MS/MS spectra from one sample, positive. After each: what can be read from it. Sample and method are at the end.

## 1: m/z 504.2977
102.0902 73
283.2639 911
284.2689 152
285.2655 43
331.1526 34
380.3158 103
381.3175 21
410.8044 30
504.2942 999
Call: Candidate ion formulas, none certain: C25H46NO7S+, score 0.12. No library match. Retention 6.3 min.

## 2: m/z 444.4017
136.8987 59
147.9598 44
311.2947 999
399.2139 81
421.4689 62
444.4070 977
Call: Candidate ion formulas, none certain: C26H54NO4+, score 0.44. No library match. Retention 7.4 min.

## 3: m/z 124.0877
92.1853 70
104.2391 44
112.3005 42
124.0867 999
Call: Tentative composition C6H10N3+. This scan alone may not settle the call. Retention 7.3 min.

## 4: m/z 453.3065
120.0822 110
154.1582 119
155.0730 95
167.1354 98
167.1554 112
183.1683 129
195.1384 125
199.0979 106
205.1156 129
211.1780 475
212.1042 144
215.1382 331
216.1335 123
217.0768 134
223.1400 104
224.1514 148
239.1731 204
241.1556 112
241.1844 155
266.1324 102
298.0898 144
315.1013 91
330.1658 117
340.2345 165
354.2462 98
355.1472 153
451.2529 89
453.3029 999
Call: Fragments with one fitting formula: 167.1554 C10H19N2+, 154.1582 C10H20N+. No formula scored well. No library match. Retention 3.3 min.

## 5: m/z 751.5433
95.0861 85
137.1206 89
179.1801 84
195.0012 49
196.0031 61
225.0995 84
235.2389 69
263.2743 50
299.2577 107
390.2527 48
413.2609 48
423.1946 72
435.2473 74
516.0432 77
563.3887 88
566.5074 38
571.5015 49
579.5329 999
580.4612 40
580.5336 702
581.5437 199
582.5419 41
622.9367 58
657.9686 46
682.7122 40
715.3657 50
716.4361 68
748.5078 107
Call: C40H80O10P+; most likely C40H79O10P as [M+H]+. No structure assigned. Retention 8.6 min.
Peaks:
- 95.0861 C7H11+
- 179.1801 C13H23+
- 235.2389 C17H31+
- 263.2743 C19H35+
- 299.2577 C18H35O3+
- 435.2473 C21H40O7P+
- 579.5329 C37H71O4+

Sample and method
Organism: Staphylococcus aureus
Acquired on: maXis
Study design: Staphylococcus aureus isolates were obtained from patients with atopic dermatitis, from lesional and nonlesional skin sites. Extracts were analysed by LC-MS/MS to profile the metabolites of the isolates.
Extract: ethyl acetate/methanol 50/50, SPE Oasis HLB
Clinical group: atopic dermatitis
Material: bacterial isolate extract
Dataset: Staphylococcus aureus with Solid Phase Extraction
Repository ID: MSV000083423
